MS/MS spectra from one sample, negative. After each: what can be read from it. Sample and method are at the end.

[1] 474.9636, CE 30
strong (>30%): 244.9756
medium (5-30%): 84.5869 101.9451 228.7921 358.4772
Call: Reads as inorganic or metal-containing ion. A better scan would help confirm this. (p = 0.78). Elutes at 1311 s.

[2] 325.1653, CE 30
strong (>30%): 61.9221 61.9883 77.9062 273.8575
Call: Tentative composition C17H25O6-. A better scan would help confirm this. The spectrum may be mixed. Elutes at 1310 s.

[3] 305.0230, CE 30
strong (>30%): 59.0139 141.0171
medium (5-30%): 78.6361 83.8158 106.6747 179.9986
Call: Likely salt cluster ion: C8H12O8Na3-. A better scan would help confirm this. (p = 0.94). Elutes at 1310 s.

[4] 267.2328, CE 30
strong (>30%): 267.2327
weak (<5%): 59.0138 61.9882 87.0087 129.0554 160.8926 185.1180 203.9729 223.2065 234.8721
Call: Tentative composition C17H31O2-. Elutes at 1314 s.

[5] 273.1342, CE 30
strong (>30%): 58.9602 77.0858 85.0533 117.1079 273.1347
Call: Tentative composition C13H21O6-. A better scan would help confirm this. Much of the strong signal is not assigned to this ion. Elutes at 1311 s.

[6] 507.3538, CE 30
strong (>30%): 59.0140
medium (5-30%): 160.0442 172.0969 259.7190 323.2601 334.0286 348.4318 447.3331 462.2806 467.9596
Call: Neutral losses: C2H4O2 to 447.3331. Elutes at 1314 s.

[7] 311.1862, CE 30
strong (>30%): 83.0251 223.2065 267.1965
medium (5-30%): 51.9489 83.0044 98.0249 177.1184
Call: Likely formula C17H28O5 ([M-H]-, ion C17H27O5-). A better scan would help confirm this. (p = 0.71) The spectrum may be mixed. Elutes at 1317 s.
Possible structures for C17H28O5 [M-H]- (probability): 0.39 COC(C)(C)CCCC(C)CC=C(C(=O)O)C(C)=CC(=O)O; 0.03 5-oxo-2-(1-oxododecan-2-yl)oxolane-2-carboxylic acid, CCCCCCCCCCC(C=O)C1(C(=O)O)CCC(=O)O1; 0.58 something else
Fragment ions: m/z 223.2065 C15H27O-; m/z 267.1965 C16H27O3-

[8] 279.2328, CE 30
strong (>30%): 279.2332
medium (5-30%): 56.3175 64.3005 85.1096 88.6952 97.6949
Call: Ion formula C18H31O2-; adduct and structure open. A better scan would help confirm this. Elutes at 1312 s.

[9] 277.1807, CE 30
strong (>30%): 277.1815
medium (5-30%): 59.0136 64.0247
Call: Tentative composition C17H25O3-. A better scan would help confirm this. (p = 0.90). Elutes at 1320 s.
Fragment ions: m/z 59.0136 C2H3O2-; m/z 277.1815 C17H25O3- (precursor)

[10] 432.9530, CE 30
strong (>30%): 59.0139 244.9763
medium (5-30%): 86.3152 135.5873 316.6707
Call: Reads as inorganic or metal-containing ion. A better scan would help confirm this. (p = 0.78). Elutes at 1310 s.

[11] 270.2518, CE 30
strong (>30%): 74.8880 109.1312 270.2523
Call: Tentative composition C17H33O2-. What was isolated is the M+1 isotope of that ion. The spectrum may be mixed. Elutes at 1310 s.

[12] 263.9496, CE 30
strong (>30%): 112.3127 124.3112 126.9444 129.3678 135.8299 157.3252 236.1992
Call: Reads as inorganic or metal-containing ion. A better scan would help confirm this. (p = 0.78). Elutes at 1313 s.

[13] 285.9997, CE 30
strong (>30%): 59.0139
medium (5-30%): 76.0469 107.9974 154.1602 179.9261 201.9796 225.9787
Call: Neutral losses: C2H4O2 to 225.9787. Formula candidates: C6H10ClN3O6P- (79% of fragment height); C5H10N3O7P2- (70% of fragment height). Elutes at 1316 s.

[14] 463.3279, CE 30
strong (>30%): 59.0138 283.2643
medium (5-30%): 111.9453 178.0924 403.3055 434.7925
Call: Tentative composition C24H47O8-. This ion alone may not settle the call. (p = 0.89). Elutes at 1315 s.
Fragment ions: m/z 59.0138 C2H3O2-; m/z 283.2643 C18H35O2-; m/z 403.3055 C22H43O6-

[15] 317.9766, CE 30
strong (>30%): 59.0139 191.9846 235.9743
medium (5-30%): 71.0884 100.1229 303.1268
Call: Likely salt cluster ion: C6H11NO8PNaK-. A better scan would help confirm this. (p = 0.93). Elutes at 1315 s.

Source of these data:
Sample origin: Caenorhabditis elegans
MS platform: Thermo Orbitrap ID-X Tribrid
Study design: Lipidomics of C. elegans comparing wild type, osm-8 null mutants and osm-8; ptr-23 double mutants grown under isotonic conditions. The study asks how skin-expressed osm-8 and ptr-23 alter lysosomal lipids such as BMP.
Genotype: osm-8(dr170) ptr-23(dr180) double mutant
Method: negative mode lipidomics, C18
Material: whole worms (day 1 adults)
Time: day 1 adult
Medium: NGM plates with OP50, 51 mM NaCl
Dataset: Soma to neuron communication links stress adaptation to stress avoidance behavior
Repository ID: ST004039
